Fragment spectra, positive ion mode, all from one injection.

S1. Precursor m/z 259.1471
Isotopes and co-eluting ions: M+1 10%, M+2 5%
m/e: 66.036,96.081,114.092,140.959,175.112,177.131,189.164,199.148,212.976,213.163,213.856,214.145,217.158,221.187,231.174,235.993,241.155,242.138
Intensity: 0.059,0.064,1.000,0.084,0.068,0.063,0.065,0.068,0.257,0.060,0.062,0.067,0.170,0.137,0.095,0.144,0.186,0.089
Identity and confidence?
Fragments with one fitting formula: 114.092 C6H12NO+, 96.081 C6H10N+. No formula scored well. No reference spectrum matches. tR 414 s. Collision energy 35.

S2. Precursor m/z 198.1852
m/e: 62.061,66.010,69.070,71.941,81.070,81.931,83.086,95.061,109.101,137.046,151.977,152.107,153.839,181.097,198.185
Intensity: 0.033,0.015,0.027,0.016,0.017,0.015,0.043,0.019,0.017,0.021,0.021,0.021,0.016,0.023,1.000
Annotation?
Ion formula C12H24NO+; adduct and structure open. The spectrum may be mixed. tR 413 s. Collision energy 35.

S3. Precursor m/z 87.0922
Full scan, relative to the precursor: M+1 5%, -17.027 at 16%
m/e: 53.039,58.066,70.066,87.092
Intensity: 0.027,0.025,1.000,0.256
label: -,-,C4H8N+ (loss of NH3),precursor
Best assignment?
C4H11N2+; most likely C4H10N2 as [M+H]+. No structure assigned. (p = 0.85). tR 423 s. Collision energy 35.
Possible structures for C4H10N2 [M+H]+ (probability): 2-methylprop-1-ene-1,1-diamine, CC(C)=C(N)N, p=0.11 | 1-imino-2-methylpropan-2-amine, CC(C)(N)C=N, p=0.04 | but-3-ene-1,1-diamine, C=CCC(N)N, p=0.04 | 2-(methylideneamino)propan-2-amine, C=NC(C)(C)N, p=0.04 | pyrrolidin-3-amine, NC1CCNC1, p=0.03 | none of these, p=0.74

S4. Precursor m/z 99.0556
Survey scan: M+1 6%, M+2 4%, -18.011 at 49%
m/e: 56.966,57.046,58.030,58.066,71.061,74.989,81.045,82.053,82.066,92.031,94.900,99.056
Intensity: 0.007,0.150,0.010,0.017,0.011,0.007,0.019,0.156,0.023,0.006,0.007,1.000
label: -,C2H5N2+ (loss of C2H2O),C2H4NO+ (loss of C2H3N),-,C3H7N2+ (loss of CO),-,C4H5N2+ (loss of H2O),-,-,-,-,precursor
Which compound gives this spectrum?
Tentative composition C4H7N2O+. (p = 0.78). tR 418 s. Collision energy 35.

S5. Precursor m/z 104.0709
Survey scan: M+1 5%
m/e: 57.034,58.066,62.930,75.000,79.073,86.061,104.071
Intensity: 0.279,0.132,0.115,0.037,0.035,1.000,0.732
label: C3H5O+ (loss of CH5NO),C3H8N+ (loss of CH2O2),-,-,-,C4H8NO+ (loss of H2O),precursor
Identity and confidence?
[M+H]+ of C4H9NO2, probably 3-aminoisobutanoic acid, CC(CN)C(=O)O. (p = 0.80). tR 428 s. Collision energy 35.
Possible structures for C4H9NO2 [M+H]+ (probability): 3-aminoisobutanoic acid, CC(CN)C(=O)O, p=0.80 | none of these, p=0.20

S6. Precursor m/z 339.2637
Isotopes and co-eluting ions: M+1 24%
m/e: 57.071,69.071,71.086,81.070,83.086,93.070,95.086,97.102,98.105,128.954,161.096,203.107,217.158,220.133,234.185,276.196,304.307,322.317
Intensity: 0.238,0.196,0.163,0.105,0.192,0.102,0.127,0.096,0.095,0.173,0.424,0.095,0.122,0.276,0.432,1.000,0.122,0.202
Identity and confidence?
Fragments with one fitting formula: 97.102 C7H13+, 95.086 C7H11+, 93.070 C7H9+, 83.086 C6H11+, 81.070 C6H9+, 71.086 C5H11+. No formula scored well. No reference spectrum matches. tR 418 s. Collision energy 35.

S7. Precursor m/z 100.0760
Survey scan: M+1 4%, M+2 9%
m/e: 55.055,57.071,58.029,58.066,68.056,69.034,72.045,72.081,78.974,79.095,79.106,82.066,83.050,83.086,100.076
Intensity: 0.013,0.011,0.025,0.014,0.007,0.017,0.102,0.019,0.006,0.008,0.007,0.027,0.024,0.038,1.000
label: C4H7+ (loss of CH3NO),C4H9+ (loss of HNCO),C2H4NO+ (loss of C3H6),C3H8N+ (loss of C2H2O),-,C4H5O+ (loss of CH5N),C3H6NO+ (loss of C2H4),C4H10N+ (loss of CO),-,-,-,C5H8N+ (loss of H2O),C5H7O+ (loss of NH3),-,precursor
Identity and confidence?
C5H10NO+; most likely C5H9NO as [M+H]+. No structure assigned. (p = 0.87). tR 414 s. Collision energy 35.
Possible structures for C5H9NO [M+H]+ (probability): Butyl isocyanate, CCCCN=C=O, p=0.16 | 4-ethylazetidin-2-one, CCC1CC(=O)N1, p=0.07 | none of these, p=0.77

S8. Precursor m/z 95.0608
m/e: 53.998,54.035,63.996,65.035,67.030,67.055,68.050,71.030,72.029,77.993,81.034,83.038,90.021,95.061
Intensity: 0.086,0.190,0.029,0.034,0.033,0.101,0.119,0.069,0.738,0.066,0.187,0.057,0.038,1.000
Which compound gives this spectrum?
No formula scored well. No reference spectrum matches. The spectrum may be mixed. tR 429 s. Collision energy 35.

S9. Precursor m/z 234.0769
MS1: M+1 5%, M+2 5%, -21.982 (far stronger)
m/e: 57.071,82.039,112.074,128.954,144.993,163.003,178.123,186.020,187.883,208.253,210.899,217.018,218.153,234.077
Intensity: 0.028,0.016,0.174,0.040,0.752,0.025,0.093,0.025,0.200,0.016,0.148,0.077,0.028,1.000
label: -,-,C4H11NNaO+ (loss of C3H6O3S),-,C3H6NaO3S+ (loss of C4H11NO),-,-,-,-,-,-,-,-,precursor
What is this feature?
Tentatively C[N+](C)(CCO)CCCS(=O)(=O)[O-] (C7H17NO4S, [M+Na]+). Likely class: Organic sulfonic acids and derivatives. (p = 0.54). tR 425 s. Collision energy 35.
Possible structures for C7H17NO4S [M+Na]+ (probability): C[N+](C)(CCO)CCCS(=O)(=O)[O-], p=0.54 | none of these, p=0.46

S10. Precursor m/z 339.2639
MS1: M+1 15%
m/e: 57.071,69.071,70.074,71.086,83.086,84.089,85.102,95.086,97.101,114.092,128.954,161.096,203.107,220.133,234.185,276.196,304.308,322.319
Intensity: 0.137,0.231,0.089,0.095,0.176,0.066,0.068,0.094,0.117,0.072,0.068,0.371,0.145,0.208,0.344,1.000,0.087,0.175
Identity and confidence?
Fragments with one fitting formula: 161.096 C11H13O+, 114.092 C6H12NO+, 97.101 C7H13+, 95.086 C7H11+, 85.102 C6H13+, 83.086 C6H11+, 71.086 C5H11+. No formula scored well. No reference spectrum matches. tR 429 s. Collision energy 35.

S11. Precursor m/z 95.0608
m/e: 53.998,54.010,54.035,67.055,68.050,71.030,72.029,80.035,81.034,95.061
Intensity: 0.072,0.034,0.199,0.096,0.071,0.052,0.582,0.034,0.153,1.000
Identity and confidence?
No formula scored well. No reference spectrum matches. The spectrum may be mixed. tR 412 s. Collision energy 35.

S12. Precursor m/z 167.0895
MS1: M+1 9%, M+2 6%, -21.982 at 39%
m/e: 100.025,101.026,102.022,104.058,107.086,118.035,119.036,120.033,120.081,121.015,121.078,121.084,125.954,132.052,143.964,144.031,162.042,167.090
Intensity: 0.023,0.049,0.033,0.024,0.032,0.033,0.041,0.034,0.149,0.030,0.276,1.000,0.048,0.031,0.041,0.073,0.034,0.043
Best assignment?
Ion formula C9H12NO2+; adduct and structure open. The selected precursor is its M+1 isotope peak. tR 413 s. Collision energy 35.

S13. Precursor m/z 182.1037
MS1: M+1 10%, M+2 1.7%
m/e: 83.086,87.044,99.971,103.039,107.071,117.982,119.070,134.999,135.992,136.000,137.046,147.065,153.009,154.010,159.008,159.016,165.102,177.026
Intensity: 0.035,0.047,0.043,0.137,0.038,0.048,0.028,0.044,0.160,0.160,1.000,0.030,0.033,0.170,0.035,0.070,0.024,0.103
label: -,-,-,-,-,-,-,-,-,-,C5H5N4O+ (loss of C2H7N),-,-,-,-,-,-,-
Which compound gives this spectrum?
C7H12N5O+; most likely C7H11N5O as [M+H]+. No structure assigned. A better scan would help confirm this. (p = 0.77). tR 410 s. Collision energy 35.

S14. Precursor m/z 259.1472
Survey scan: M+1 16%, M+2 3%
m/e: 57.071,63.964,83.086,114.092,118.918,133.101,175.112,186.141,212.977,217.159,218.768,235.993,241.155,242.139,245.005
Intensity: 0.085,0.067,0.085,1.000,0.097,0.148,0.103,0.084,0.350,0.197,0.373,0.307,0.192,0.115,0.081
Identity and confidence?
Fragments with one fitting formula: 133.101 C10H13+, 114.092 C6H12NO+, 83.086 C6H11+. No formula scored well. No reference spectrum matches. tR 425 s. Collision energy 35.

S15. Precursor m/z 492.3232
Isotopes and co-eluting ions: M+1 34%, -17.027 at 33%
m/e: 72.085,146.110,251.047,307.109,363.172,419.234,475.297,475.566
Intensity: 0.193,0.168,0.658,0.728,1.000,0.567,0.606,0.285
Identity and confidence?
Tentatively bis(2,4-ditert-butylphenyl) hydrogen phosphate, CC(C)(C)c1ccc(OP(=O)(O)Oc2ccc(C(C)(C)C)cc2C(C)(C)C)c(C(C)(C)C)c1 (C28H43O4P, [M+NH4]+). tR 420 s. Collision energy 35.

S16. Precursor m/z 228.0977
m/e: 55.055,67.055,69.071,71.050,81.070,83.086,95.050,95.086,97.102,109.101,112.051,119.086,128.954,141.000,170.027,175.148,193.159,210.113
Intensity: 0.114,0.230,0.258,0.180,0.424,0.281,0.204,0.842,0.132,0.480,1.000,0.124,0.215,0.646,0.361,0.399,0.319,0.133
label: C4H7+ (loss of C5H7N3O4),C5H7+ (loss of C4H7N3O4),C5H9+ (loss of C4H5N3O4),C4H7O+ (loss of C5H7N3O3),C6H9+ (loss of C3H5N3O4),C6H11+ (loss of C3H3N3O4),C6H7O+ (loss of C3H7N3O3),C7H11+ (loss of C2H3N3O4),C7H13+ (loss of C2HN3O4),C8H13+ (loss of CHN3O4),C4H6N3O+ (loss of C5H8O3),-,-,-,-,-,-,-
What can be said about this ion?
Tentatively Deoxycytidine, N=c1ccn(C2CC(O)C(CO)O2)c(O)n1 or a related isomer (C9H13N3O4, [M+H]+). (p = 0.59) The spectrum may be mixed. tR 422 s. Collision energy 35.
Possible structures for C9H13N3O4 [M+H]+ (probability): Deoxycytidine, N=c1ccn(C2CC(O)C(CO)O2)c(O)n1, p=0.35 | CC1OC(n2ccc(N)nc2=O)C(O)C1O, p=0.04 | Pentopyranine-C, N=c1ccn(C2OCC(O)CC2O)c(O)n1, p=0.03 | none of these, p=0.58

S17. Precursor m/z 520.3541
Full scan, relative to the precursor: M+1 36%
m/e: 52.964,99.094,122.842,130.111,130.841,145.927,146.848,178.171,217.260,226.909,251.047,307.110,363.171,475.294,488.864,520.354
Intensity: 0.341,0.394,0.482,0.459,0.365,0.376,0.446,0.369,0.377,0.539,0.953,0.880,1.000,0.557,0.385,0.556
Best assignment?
Tentative composition C30H51NO4P+. A better scan would help confirm this. tR 415 s. Collision energy 35.

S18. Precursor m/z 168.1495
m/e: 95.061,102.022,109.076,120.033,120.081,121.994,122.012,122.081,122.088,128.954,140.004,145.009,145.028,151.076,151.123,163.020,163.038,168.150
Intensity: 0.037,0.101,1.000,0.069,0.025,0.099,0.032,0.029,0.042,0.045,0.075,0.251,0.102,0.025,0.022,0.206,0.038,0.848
label: -,-,C6H9N2+ (loss of C3H9N),-,-,-,-,-,-,-,-,-,-,-,-,-,-,precursor
Annotation?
C9H18N3+; most likely C9H17N3 as [M+H]+. No structure assigned. (p = 0.75) The spectrum may be mixed. tR 424 s. Collision energy 35.
Possible structures for C9H17N3 [M+H]+ (probability): N-[2-(1H-imidazol-5-yl)ethyl]-N-methylpropan-2-amine, CC(C)N(C)CCc1cnc[nH]1, p=0.07 | N-[2-(1H-imidazol-5-yl)ethyl]-N-methylpropan-1-amine, CCCN(C)CCc1cnc[nH]1, p=0.06 | none of these, p=0.87

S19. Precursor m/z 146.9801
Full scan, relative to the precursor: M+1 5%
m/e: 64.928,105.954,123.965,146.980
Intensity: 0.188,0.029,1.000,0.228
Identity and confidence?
Probably not a sample metabolite as such: magnesium adduct ion, MgC2H4N2O2Cl+. (p = 0.69). tR 427 s. Collision energy 35.

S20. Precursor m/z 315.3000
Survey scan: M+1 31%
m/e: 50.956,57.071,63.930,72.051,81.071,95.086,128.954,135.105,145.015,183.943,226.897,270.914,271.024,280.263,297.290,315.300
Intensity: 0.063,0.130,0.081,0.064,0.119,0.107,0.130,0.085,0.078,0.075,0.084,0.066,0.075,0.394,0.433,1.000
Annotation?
Tentative composition C18H39N2O2+. tR 419 s. Collision energy 35.

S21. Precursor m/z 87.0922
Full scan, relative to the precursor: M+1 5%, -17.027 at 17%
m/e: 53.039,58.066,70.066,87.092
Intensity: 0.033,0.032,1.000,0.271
label: -,-,C4H8N+ (loss of NH3),precursor
What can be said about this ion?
C4H11N2+; most likely C4H10N2 as [M+H]+. No structure assigned. (p = 0.85). tR 413 s. Collision energy 35.
Possible structures for C4H10N2 [M+H]+ (probability): 2-methylprop-1-ene-1,1-diamine, CC(C)=C(N)N, p=0.11 | 1-imino-2-methylpropan-2-amine, CC(C)(N)C=N, p=0.04 | but-3-ene-1,1-diamine, C=CCC(N)N, p=0.04 | 2-(methylideneamino)propan-2-amine, C=NC(C)(C)N, p=0.04 | pyrrolidin-3-amine, NC1CCNC1, p=0.03 | none of these, p=0.74

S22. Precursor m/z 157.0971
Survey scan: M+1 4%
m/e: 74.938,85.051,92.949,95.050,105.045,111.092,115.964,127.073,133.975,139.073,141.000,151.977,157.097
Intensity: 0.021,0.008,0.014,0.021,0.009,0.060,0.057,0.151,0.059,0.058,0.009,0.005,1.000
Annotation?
Tentative composition C7H13N2O2+. tR 429 s. Collision energy 35.

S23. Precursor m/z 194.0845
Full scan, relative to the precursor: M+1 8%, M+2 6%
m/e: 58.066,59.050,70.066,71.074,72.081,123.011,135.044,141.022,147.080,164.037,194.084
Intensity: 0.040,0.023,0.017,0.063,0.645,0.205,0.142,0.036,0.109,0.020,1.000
label: C3H8N+ (loss of C4H8O3S),-,-,-,C4H10N+ (loss of C3H6O3S),C3H7O3S+ (loss of C4H9N),-,-,-,-,precursor
Best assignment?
Tentative composition C7H16NO3S+. (p = 0.77). tR 422 s. Collision energy 35.

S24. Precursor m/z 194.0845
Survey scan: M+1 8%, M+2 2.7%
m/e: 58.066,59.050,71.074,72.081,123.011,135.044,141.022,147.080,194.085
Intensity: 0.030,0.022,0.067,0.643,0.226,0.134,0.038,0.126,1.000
label: C3H8N+ (loss of C4H8O3S),-,-,C4H10N+ (loss of C3H6O3S),C3H7O3S+ (loss of C4H9N),-,-,-,precursor
Best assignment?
Tentative composition C7H16NO3S+. (p = 0.77). tR 411 s. Collision energy 35.

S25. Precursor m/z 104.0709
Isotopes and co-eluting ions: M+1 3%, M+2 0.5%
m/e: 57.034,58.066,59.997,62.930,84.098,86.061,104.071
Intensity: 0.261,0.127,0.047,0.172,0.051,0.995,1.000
label: C3H5O+ (loss of CH5NO),C3H8N+ (loss of CH2O2),-,-,-,C4H8NO+ (loss of H2O),precursor
What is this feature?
[M+H]+ of C4H9NO2, probably 3-aminoisobutanoic acid, CC(CN)C(=O)O. (p = 0.79). tR 415 s. Collision energy 35.
Possible structures for C4H9NO2 [M+H]+ (probability): 3-aminoisobutanoic acid, CC(CN)C(=O)O, p=0.79 | none of these, p=0.21

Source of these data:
Acquired on: Q Exactive
Study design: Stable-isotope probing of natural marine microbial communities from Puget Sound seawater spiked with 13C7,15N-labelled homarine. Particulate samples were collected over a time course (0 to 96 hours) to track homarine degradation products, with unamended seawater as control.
Run type: pooled QC
Method: HILIC positive mode DDA
This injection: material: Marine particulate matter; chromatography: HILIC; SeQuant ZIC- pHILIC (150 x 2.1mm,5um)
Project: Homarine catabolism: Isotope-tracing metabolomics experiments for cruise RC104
